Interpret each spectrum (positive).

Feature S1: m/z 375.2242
strong (>30%): 84.081 [C5H10N+] 129.102 [C6H13N2O+] 165.055 [C9H9O3+]
medium (5-30%): 86.097 [C5H12N+] 114.066 [C4H8N3O+] 147.076 [C5H11N2O3+] 183.065 [C9H11O4+] 198.124 [C9H16N3O2+] 201.123 [C9H17N2O3+] 226.119 [C10H16N3O3+] 244.129 [C10H18N3O4+] 260.197 [C12H26N3O3+] 357.214 [C16H29N4O5+] 375.224 [C16H31N4O6+ precursor]
Call: [M+H]+ of C16H30N4O6; a weak lead is Leu-Lys-Asp, CC(C)CC(N)C(=O)NC(CCCCN)C(=O)NC(CC(=O)O)C(=O)O or something close to it. Observed at 31 s.

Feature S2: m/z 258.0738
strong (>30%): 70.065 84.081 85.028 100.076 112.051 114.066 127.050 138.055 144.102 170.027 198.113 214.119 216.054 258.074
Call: Tentative composition C12H13NNaO4+. Another ion of the same compound would help confirm this. Observed at 32 s.

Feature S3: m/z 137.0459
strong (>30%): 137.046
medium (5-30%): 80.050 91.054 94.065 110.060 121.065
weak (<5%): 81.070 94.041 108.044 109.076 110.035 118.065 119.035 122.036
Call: Ion C5H5N4O+, likely [M+H]+ of C5H4N4O; structure open. Observed at 32 s.

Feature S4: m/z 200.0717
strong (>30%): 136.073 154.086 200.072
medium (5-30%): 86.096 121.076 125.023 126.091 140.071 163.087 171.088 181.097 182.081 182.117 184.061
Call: The ion is C7H15NNaO2S+. Another ion of the same compound would help confirm this. Much of the strong signal is not assigned to this ion. Observed at 33 s.

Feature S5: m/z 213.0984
strong (>30%): 99.080 [C6H11O+] 114.066 [C4H8N3O+] 170.080 [C6H10N4O2+•] 185.103 [C7H13N4O2+]
medium (5-30%): 70.066 128.071 [C6H10NO2+] 135.092 137.023 177.102 195.113 195.149
weak (<5%): 139.003 149.108 167.118
Call: Ion C8H13N4O3+, likely [M+H]+ of C8H12N4O3; structure open. This scan alone may not settle the call. Observed at 34 s.
Structure candidates for C8H12N4O3 [M+H]+, most likely first: CN(C=O)c1c(N)n(C)c(=O)n(C)c1=O: 43% | not listed: 57%

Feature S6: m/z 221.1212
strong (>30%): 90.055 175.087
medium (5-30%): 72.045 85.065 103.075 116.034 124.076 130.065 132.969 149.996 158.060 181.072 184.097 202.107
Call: [M+H]+ of C9H17NO5, probably pantothenic acid, CC(C)(CO)C(O)C(=O)NCCC(=O)O. The selected precursor is its M+1 isotope peak. Observed at 35 s.

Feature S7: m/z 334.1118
strong (>30%): 85.028 [C4H5O2+] 202.070 [C7H9N5NaO+] 334.112 [C12H17N5NaO5+ precursor]
medium (5-30%): 60.081 [C3H10N+] 114.066 [C4H8N3O+] 137.060 [C8H9O2+]
weak (<5%): 86.096 [C5H12N+] 109.065 [C7H9O+] 113.060 [C6H9O2+] 145.049 155.070 173.081 [C8H13O4+] 203.071 257.102
Call: Ion C12H17N5NaO5+, likely [M+Na]+ of C12H17N5O5; structure open. Observed at 35 s.
Structure candidates for C12H17N5O5 [M+Na]+, most likely first: N2,N2-Dimethylguanosine, CN(C)c1nc2c(ncn2C2OC(CO)C(O)C2O)c(=O)[nH]1: 23% | not listed: 77%

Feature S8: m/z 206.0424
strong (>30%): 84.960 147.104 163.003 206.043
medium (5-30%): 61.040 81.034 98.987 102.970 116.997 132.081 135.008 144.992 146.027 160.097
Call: By mass alone: 81.034 C5H5O+. Observed at 35 s.

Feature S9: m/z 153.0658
strong (>30%): 153.066 [C7H9N2O2+ precursor]
medium (5-30%): 96.044 [C5H6NO+] 109.076 [C6H9N2+] 125.071 [C6H9N2O+]
weak (<5%): 57.070 [C4H9+] 91.054 95.013 [C5H3O2+] 97.048 107.049 110.060 [C6H8NO+] 112.050 126.055 [C6H8NO2+] 136.039 [C7H6NO2+] 136.075
Call: Tentatively N1-Methyl-2-pyridone-5-carboxamide, Cn1cc(C(N)=O)ccc1=O (C7H8N2O2, [M+H]+). Class: Pyridines and derivatives. Observed at 36 s.
Structure candidates for C7H8N2O2 [M+H]+, most likely first: N1-Methyl-2-pyridone-5-carboxamide, Cn1cc(C(N)=O)ccc1=O: 52% | not listed: 48%

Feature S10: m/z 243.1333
strong (>30%): 138.091 [C8H12NO+] 184.061 [C8H10NO4+] 243.135 [C11H19N2O4+ precursor]
medium (5-30%): 84.081 [C5H10N+] 98.096 [C6H12N+] 110.096 [C7H12N+] 114.066 125.023 [C6H5O3+] 130.086 [C6H12NO2+] 173.129 [C8H17N2O2+] 201.123 [C9H17N2O3+] 215.139 [C10H19N2O3+] 225.125 225.159
Call: Ion C11H19N2O4+, likely [M+H]+ of C11H18N2O4; structure open. Class: Carboxylic acids and derivatives. Observed at 36 s.
Structure candidates for C11H18N2O4 [M+H]+, most likely first: Naepl, CC(=O)NC(CCCCNC=CC=O)C(=O)O: 43% | not listed: 57%

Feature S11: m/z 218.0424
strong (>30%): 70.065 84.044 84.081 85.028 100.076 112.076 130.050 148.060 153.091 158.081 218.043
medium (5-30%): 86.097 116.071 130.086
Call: By mass alone: 130.050 C5H8NO3+, 85.028 C4H5O2+, 84.044 C4H6NO+. Candidate ion formulas, none certain: C6H13KNO5+ (score 0.09, explains 74%). Observed at 37 s.

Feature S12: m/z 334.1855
strong (>30%): 85.029 [C4H5O2+] 137.060 [C8H9O2+] 202.070 334.186 [C15H28NO7+ precursor]
medium (5-30%): 60.081 [C3H10N+] 86.097 [C5H12N+] 109.065 [C7H9O+] 113.060 [C6H9O2+] 114.066 145.050 [C6H9O4+] 155.070 [C8H11O3+] 173.081 [C8H13O4+] 203.068 257.102 [C12H17O6+]
Call: The ion is C15H28NO7+. Observed at 37 s.

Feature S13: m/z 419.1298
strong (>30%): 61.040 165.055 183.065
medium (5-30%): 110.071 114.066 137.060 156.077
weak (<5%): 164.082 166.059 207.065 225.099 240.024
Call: By mass alone: 156.077 C6H10N3O2+, 114.066 C4H8N3O+, 110.071 C5H8N3+. Observed at 38 s.

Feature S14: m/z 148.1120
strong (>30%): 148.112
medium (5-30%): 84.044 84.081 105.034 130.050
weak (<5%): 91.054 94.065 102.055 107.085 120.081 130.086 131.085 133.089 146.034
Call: The ion is C10H14N+. This scan alone may not settle the call. Observed at 38 s.

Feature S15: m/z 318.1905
strong (>30%): 86.097 [C5H12N+] 115.075 [C6H11O2+] 201.123 318.191 [C15H28NO6+ precursor]
medium (5-30%): 60.081 [C3H10N+] 69.070 [C5H9+] 71.049 [C4H7O+] 85.029 [C4H5O2+] 97.065 [C6H9O+] 132.077 139.076 [C8H11O2+] 157.086 [C8H13O3+] 227.089 229.119
Call: The ion is C15H28NO6+. This scan alone may not settle the call. Observed at 38 s.

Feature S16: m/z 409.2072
strong (>30%): 84.081 [C5H10N+] 129.102 [C6H13N2O+]
medium (5-30%): 120.081 [C8H10N+] 130.050 [C5H8NO3+] 147.076 [C5H11N2O3+] 178.123 [C11H16NO+] 198.124 [C9H16N3O2+] 203.053 212.983 224.128 [C12H18NO3+] 226.119 [C10H16N3O3+] 244.129 [C10H18N3O4+] 391.198 [C19H27N4O5+] 409.209 [C19H29N4O6+ precursor]
Call: [M+H]+ of C19H28N4O6; a weak lead is Asp-Lys-Phe, NCCCCC(NC(=O)C(N)CC(=O)O)C(=O)NC(Cc1ccccc1)C(=O)O or something close to it. Class: Polypeptides. Observed at 39 s.
Structure candidates for C19H28N4O6 [M+H]+, most likely first: Asp-Lys-Phe, NCCCCC(NC(=O)C(N)CC(=O)O)C(=O)NC(Cc1ccccc1)C(=O)O: 58% | not listed: 42%

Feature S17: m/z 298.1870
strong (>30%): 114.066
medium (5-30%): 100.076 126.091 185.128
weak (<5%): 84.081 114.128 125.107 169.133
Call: Candidate ion formulas, none certain: C13H24N5O3+ (score 0.70, explains 96%). Top candidate: [M+H]+ of C13H23N5O3. Assuming C13H24N5O3+: fragment formulas: 185.128 C9H17N2O2+, 126.091 C7H12NO+, 114.128 C7H16N+, 114.066 C4H8N3O+, 100.076 C5H10NO+, 84.081 C5H10N+. Observed at 39 s.

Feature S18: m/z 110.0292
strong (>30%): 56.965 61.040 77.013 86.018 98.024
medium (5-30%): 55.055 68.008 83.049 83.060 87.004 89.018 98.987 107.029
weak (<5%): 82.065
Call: No annotation. Observed at 40 s.

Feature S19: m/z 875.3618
strong (>30%): 126.055 [C6H8NO2+] 186.076 [C8H12NO4+] 204.087 [C8H14NO5+] 219.134 [C9H19N2O4+]
medium (5-30%): 60.045 [C2H6NO+] 84.045 [C4H6NO+] 132.102 [C6H14NO2+] 138.055 [C7H8NO2+] 144.066 [C6H10NO3+] 167.034 [C8H7O4+] 168.066 [C8H10NO3+] 173.129 [C8H17N2O2+] 274.092 [C11H16NO7+] 422.213
Call: Tentative composition C34H59N4O22+. Observed at 41 s.

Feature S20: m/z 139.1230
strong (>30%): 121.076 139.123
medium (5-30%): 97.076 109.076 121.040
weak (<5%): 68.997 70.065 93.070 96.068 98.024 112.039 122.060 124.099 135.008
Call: Tentative composition C8H15N2+. This spectrum alone may not be enough to confirm it. Observed at 42 s.

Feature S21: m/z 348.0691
strong (>30%): 172.037 [C8H7NNaO2+]
medium (5-30%): 86.097 114.066 171.077 189.087 201.123 257.149 348.070 [C14H15NNaO8+ precursor]
weak (<5%): 74.060 85.028 [C4H5O2+] 132.102 173.041 199.022 217.082
Call: Ion C14H15NNaO8+, likely [M+Na]+ of C14H15NO8; structure open. Class: Organooxygen compounds. Observed at 42 s.
Structure candidates for C14H15NO8 [M+Na]+, most likely first: Dihyroxy-1H-indole glucuronide I, O=C(O)C1OC(Oc2cc3[nH]ccc3cc2O)C(O)C(O)C1O: 8% | O=C1Nc2ccccc2C1OC1OC(C(=O)O)C(O)C(O)C1O (in silico): 5% | not listed: 87%

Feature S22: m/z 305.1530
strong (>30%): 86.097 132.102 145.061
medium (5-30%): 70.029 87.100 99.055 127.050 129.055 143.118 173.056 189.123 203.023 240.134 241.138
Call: By mass alone: 173.056 C6H9N2O4+, 145.061 C5H9N2O3+, 143.118 C7H15N2O+, 132.102 C6H14NO2+, 129.055 C6H9O3+, 127.050 C5H7N2O2+, 99.055 C4H7N2O+, 86.097 C5H12N+, 70.029 C3H4NO+. Candidate ion formulas, none certain: C13H25N2O4S+ (score 0.37, explains 78%). Observed at 42 s.

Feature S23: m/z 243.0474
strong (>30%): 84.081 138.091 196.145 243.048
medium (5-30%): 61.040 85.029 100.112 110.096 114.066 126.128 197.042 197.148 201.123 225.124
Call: Neutral losses: CH2O2 to 197.042. By mass alone: 85.029 C4H5O2+. Observed at 43 s.

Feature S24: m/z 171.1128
strong (>30%): 72.081 [C4H10N+] 98.096 [C6H12N+] 126.091 [C7H12NO+] 171.113 [C8H15N2O2+ precursor]
medium (5-30%): 96.068 97.065 [C6H9O+] 100.076 [C5H10NO+] 109.076 [C6H9N2+] 111.044 [C6H7O2+] 124.076 [C7H10NO+] 124.087 125.060 [C7H9O2+] 126.102 143.118 [C7H15N2O+]
Call: Ion C8H15N2O2+, likely [M+H]+ of C8H14N2O2; structure open. Observed at 43 s.
Structure candidates for C8H14N2O2 [M+H]+, most likely first: 2-methyl-5-propan-2-yl-2,5-dihydropyrazine-3,6-diol, CC1N=C(O)C(C(C)C)N=C1O: 38% | not listed: 62%

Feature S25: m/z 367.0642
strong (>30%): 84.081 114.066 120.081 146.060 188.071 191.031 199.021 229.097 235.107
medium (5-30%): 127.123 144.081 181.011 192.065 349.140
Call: Neutral losses: C6H8O6 to 191.031. By mass alone: 144.081 C10H10N+, 127.123 C7H15N2+, 120.081 C8H10N+, 114.066 C4H8N3O+, 84.081 C5H10N+. Observed at 43 s.

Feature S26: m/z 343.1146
strong (>30%): 132.044 [C8H6NO+]
medium (5-30%): 114.066 134.027 150.055 [C8H8NO2+] 166.123 [C10H16NO+]
weak (<5%): 70.065 85.028 [C4H5O2+] 88.022 105.034 133.048 163.075 [C10H11O2+] 176.038
Call: Ion C14H19N2O8+, likely [M+NH4]+ of C14H15NO8; structure open. Class: Organooxygen compounds. Observed at 44 s.
Structure candidates for C14H15NO8 [M+NH4]+, most likely first: O=C1Nc2ccccc2C1OC1OC(C(=O)O)C(O)C(O)C1O (in silico): 15% | not listed: 85%

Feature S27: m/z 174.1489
strong (>30%): 86.060 [C4H8NO+] 87.044 [C4H7O2+] 174.149 [C9H20NO2+ precursor]
medium (5-30%): 71.086 [C5H11+] 88.112 [C5H14N+] 89.964 114.055 116.071 [C5H10NO2+] 132.970 146.060 148.112 156.011 156.138 [C9H18NO+]
weak (<5%): 84.081 [C5H10N+]
Call: Tentatively 4-(pentylamino)butanoic acid, CCCCCNCCCC(=O)O (C9H19NO2, [M+H]+). Class: Carboxylic acids and derivatives. Observed at 44 s.
Structure candidates for C9H19NO2 [M+H]+, most likely first: 4-(pentylamino)butanoic acid, CCCCCNCCCC(=O)O: 62% | not listed: 38%

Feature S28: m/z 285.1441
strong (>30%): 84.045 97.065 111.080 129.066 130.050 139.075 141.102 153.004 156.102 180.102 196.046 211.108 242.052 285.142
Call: Neutral losses: C5H7NO3 to 156.102. By mass alone: 156.102 C8H14NO2+, 141.102 C7H13N2O+, 130.050 C5H8NO3+, 129.066 C5H9N2O2+, 111.080 C7H11O+, 97.065 C6H9O+, 84.045 C4H6NO+. Observed at 44 s.

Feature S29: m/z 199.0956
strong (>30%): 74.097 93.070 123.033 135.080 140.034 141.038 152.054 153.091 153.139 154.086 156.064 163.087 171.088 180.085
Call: Neutral losses: CH2O2 to 153.091, CH2O2 + H2O to 135.080. By mass alone: 171.088 C6H11N4O2+, 154.086 C8H12NO2+, 140.034 C6H6NO3+, 135.080 C9H11O+, 93.070 C7H9+. Observed at 46 s.

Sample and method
Source: Homo sapiens
Acquired on: Q Exactive
Study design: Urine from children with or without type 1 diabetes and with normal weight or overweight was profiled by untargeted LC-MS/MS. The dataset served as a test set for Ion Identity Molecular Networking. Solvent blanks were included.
Method: C18 RP-UHPLC, positive mode, Q Exactive
Material: urine
Dataset: IIN - Seed Urine Data
Tags: Urine, Diabetes, Human
Accession: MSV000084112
